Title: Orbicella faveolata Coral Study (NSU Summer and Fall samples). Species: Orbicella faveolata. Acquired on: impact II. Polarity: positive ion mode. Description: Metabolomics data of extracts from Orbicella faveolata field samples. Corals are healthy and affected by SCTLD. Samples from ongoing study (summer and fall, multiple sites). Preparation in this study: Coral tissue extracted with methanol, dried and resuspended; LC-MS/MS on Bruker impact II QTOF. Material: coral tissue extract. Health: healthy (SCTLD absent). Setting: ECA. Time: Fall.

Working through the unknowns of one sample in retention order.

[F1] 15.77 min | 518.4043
> 30 %: [104.1067 [C5H14NO+], 518.4031 [C28H56NO7+ precursor]]
≤ 5 %: [86.0964]
Interpretation: Tentatively LDGCC 18:0, CCCCCCCCCCCCCCCCCC(=O)OCC(O)COC(OCC[N+](C)(C)C)C(=O)[O-] or a related isomer (C28H55NO7, [M+H]+). Confidence 0.60.
Ranked candidates for C28H55NO7 [M+H]+: LDGCC 18:0, CCCCCCCCCCCCCCCCCC(=O)OCC(O)COC(OCC[N+](C)(C)C)C(=O)[O-] (0.60); none of these (0.40)

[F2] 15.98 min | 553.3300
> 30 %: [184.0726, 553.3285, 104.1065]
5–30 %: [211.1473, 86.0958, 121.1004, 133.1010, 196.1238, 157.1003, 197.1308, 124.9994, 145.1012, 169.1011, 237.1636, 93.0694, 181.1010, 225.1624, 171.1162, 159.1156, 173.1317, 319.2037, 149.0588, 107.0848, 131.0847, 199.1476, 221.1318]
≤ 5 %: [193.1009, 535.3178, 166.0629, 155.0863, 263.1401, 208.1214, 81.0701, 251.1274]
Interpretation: Small ions: 173.1317 C13H17+, 171.1162 C13H15+, 169.1011 C13H13+, 159.1156 C12H15+, 157.1003 C12H13+, 145.1012 C11H13+, 133.1010 C10H13+, 131.0847 C10H11+, 121.1004 C9H13+, 107.0848 C8H11+, 104.1065 C5H14NO+, 93.0694 C7H9+, 86.0958 C5H12N+. Formula: undetermined. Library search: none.

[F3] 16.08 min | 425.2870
> 30 %: [425.2869 [C22H42NaO6+ precursor]]
5–30 %: [85.0282 [C4H5O2+]]
≤ 5 %: [173.0961 [C12H13O+]]
Interpretation: Tentatively Triethylene glycol bis(2-ethylhexanoate), CCCCC(CC)C(=O)OCCOCCOCCOC(=O)C(CC)CCCC or a related isomer (C22H42O6, [M+Na]+). This ion alone may not settle the call. Confidence 0.52.

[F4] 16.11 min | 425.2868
> 30 %: [425.2866 [C22H42NaO6+ precursor], 85.0283 [C4H5O2+]]
≤ 5 %: [173.0955 [C12H13O+], 144.1023]
Interpretation: Tentative composition C22H42NaO6+. This ion alone may not settle the call. Confidence 0.70.

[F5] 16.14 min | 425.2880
> 30 %: [425.2862 [C22H42NaO6+ precursor], 85.0280 [C4H5O2+]]
≤ 5 %: [173.0961 [C12H13O+]]
Interpretation: Tentative composition C22H42NaO6+. This ion alone may not settle the call. Confidence 0.69.

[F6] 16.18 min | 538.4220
> 30 %: [104.1069 [C5H14NO+], 538.4224 [C28H61NO6P+ precursor], 184.0734]
5–30 %: [124.9996 [C2H6O4P+], 86.0961 [C5H12N+]]
≤ 5 %: [71.0729]
Interpretation: C28H61NO6P+; most likely C28H60NO6P as [M+H]+. No structure assigned. Class: Glycerophospholipids. Confidence 0.88.

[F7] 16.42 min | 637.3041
> 30 %: [637.3029 [C33H51O8P2+ precursor], 337.0229 [C11H15O8P2+], 393.0858 [C15H23O8P2+]]
5–30 %: [581.2411 [C29H43O8P2+ loss of C4H8], 147.1162 [C11H15+], 525.1793 [C25H35O8P2+], 184.0730, 239.0468 [C11H12O4P+], 469.1166 [C21H27O8P2+], 83.0485 [C5H7O+]]
≤ 5 %: [163.0148 [C5H8O4P+], 133.1010 [C10H13+], 260.9920 [C5H11O8P2+]]
Interpretation: [M+H]+ of C33H50O8P2; best candidate, uncertain: CC(C)(C)c1ccc(OP2(=O)OCC3(CO2)COP(=O)(Oc2ccc(C(C)(C)C)cc2C(C)(C)C)OC3)c(C(C)(C)C)c1. Confidence 0.63.
Ranked candidates for C33H50O8P2 [M+H]+: CC(C)(C)c1ccc(OP2(=O)OCC3(CO2)COP(=O)(Oc2ccc(C(C)(C)C)cc2C(C)(C)C)OC3)c(C(C)(C)C)c1 (0.63); none of these (0.37)

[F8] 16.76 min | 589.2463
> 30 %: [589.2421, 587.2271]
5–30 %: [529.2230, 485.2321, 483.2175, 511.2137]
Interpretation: Tentative composition C35H33N4O5+.

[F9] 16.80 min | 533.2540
> 30 %: [533.2531 [C33H33N4O3+ precursor], 515.2437 [C33H31N4O2+ loss of H2O]]
5–30 %: [500.2200 [C32H28N4O2+•]]
≤ 5 %: [471.2555 [C32H31N4+ loss of CH2O3], 236.1484]
Interpretation: C33H33N4O3+; most likely C33H32N4O3 as [M+H]+. No structure assigned. Class: Tetrapyrroles and derivatives. Confidence 0.79.

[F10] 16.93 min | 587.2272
> 30 %: [587.2283 [C25H40NaO14+ precursor]]
5–30 %: [567.4189, 121.1009 [C9H13+], 483.2176 [C22H36NaO10+], 511.2136, 135.1165 [C10H15+], 119.0853 [C9H11+], 147.0806 [C10H11O+], 145.1010 [C11H13+], 133.1008 [C10H13+], 107.0853 [C8H11+], 105.0698 [C8H9+], 527.2074 [C23H36NaO12+ loss of C2H4O2], 455.2229 [C21H36NaO9+], 157.1012 [C12H13+], 543.2393 [C24H40NaO12+ loss of CO2], 175.1476 [C13H19+], 93.0699 [C7H9+], 171.1164 [C13H15+], 143.0850 [C11H11+], 131.0853 [C10H11+], 161.0960 [C11H13O+], 173.1323 [C13H17+], 109.1013 [C8H13+]]
≤ 5 %: [500.2200 [C22H37NaO11+•], 213.1268 [C15H17O+], 197.1320 [C15H17+], 159.1172 [C12H15+], 187.1481 [C14H19+], 95.0852 [C7H11+], 183.1161 [C14H15+], 185.1320 [C14H17+], 199.1476 [C15H19+], 475.3572, 209.1323 [C16H17+], 413.2842]
Interpretation: Tentative composition C25H40NaO14+. A better scan would help confirm this. Confidence 0.66.

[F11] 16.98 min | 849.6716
> 30 %: [425.3402 [C29H45O2+], 191.1062 [C12H15O2+]]
5–30 %: [407.3302 [C29H43O+], 184.0728, 173.0953 [C12H13O+]]
≤ 5 %: [175.1113 [C12H15O+], 215.1430, 241.1585, 97.1009, 109.1011]
Interpretation: Tentative composition C58H89O4+. Class: Steroids and steroid derivatives. Confidence 0.75.

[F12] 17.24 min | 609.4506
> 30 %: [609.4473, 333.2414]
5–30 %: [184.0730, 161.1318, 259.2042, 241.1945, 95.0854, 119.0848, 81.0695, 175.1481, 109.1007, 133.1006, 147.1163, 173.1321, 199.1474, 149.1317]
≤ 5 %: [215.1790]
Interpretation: Candidate ion formulas, none certain: C39H61O5+ (score 0.79, explains 100%). If right, neutral C39H60O5, [M+H]+. Assuming C39H61O5+: peaks explained: 333.2414 C21H33O3+, 259.2042 C18H27O+, 241.1945 C18H25+, 215.1790 C16H23+, 199.1474 C15H19+, 175.1481 C13H19+, 173.1321 C13H17+, 161.1318 C12H17+, 149.1317 C11H17+, 147.1163 C11H15+, 133.1006 C10H13+, 119.0848 C9H11+, 109.1007 C8H13+, 95.0854 C7H11+, 81.0695 C6H9+. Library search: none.

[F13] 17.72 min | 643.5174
> 30 %: [518.4916 [C34H64NO2+], 262.2528 [C18H32N+], 500.4820 [C34H62NO+], 280.2634 [C18H34NO+]]
5–30 %: [643.5163 [C36H72N2O5P+ precursor], 625.5071 [C36H70N2O4P+ loss of H2O], 95.0852 [C7H11+], 97.1010 [C7H13+], 79.0542 [C6H7+], 119.0854 [C9H11+], 83.0852 [C6H11+], 109.1011 [C8H13+], 126.0314 [C2H9NO3P+]]
≤ 5 %: [135.1173 [C10H15+], 147.1167, 67.0541]
Interpretation: C36H72N2O5P+; most likely C36H71N2O5P as [M+H]+. No structure assigned. Confidence 0.73.
Ranked candidates for C36H71N2O5P [M+H]+: CCCCCCCCCC=CCCC=CC(O)C(COP(=O)(O)CCN)NC(=O)CCCCCCCCCCCCCCC (0.57); none of these (0.43)

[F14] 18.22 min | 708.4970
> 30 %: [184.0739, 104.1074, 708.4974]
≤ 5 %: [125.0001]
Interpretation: Tentative composition C40H71NO7P+. A better scan would help confirm this.

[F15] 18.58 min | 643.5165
> 30 %: [518.4927 [C34H64NO2+], 262.2536 [C18H32N+], 280.2646, 500.4834 [C34H62NO+], 520.5079 [C34H66NO2+]]
5–30 %: [264.2691 [C18H34N+], 643.5170 [C36H72N2O5P+ precursor], 95.0857 [C7H11+], 97.1012 [C7H13+], 81.0702 [C6H9+], 83.0855 [C6H11+], 119.0854 [C9H11+], 133.1016 [C10H13+], 109.1017 [C8H13+], 93.0698 [C7H9+]]
≤ 5 %: [67.0550 [C5H7+]]
Interpretation: C36H72N2O5P+; most likely C36H71N2O5P as [M+H]+. No structure assigned. Class: Sphingolipids. Confidence 0.82.
Ranked candidates for C36H71N2O5P [M+H]+: CCCCCCCCCC=CCCC=CC(O)C(COP(=O)(O)CCN)NC(=O)CCCCCCCCCCCCCCC (0.30); none of these (0.70)

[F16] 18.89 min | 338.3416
> 30 %: [338.3422 [C22H44NO+ precursor]]
5–30 %: [321.3157 [C22H41O+ loss of NH3], 83.0858 [C6H11+], 97.1014 [C7H13+], 95.0860 [C7H11+], 303.3053 [C22H39+ loss of H2O + NH3], 69.0698 [C5H9+], 81.0701 [C6H9+], 100.0760 [C5H10NO+], 114.0915 [C6H12NO+], 109.1015 [C8H13+], 135.1174 [C10H15+]]
≤ 5 %: [121.1018 [C9H13+], 111.0807 [C7H11O+], 107.0860 [C8H11+], 93.0701 [C7H9+], 128.1075 [C7H14NO+], 149.1333, 86.0602 [C4H8NO+], 79.0542 [C6H7+], 123.1171 [C9H15+], 71.0855 [C5H11+], 125.0963 [C8H13O+], 142.1228 [C8H16NO+], 212.2020, 163.1489, 226.2175, 282.2791 [C18H36NO+ loss of C4H8], 198.1861, 254.2478 [C16H32NO+ loss of C6H12], 240.2334, 170.1544 [C10H20NO+], 184.1699 [C11H22NO+], 139.1124 [C9H15O+], 268.2635 [C17H34NO+ loss of C5H10], 67.0545 [C5H7+]]
Interpretation: C22H44NO+; most likely C22H43NO as [M+H]+. No structure assigned. Class: Fatty Acyls. Confidence 0.95.
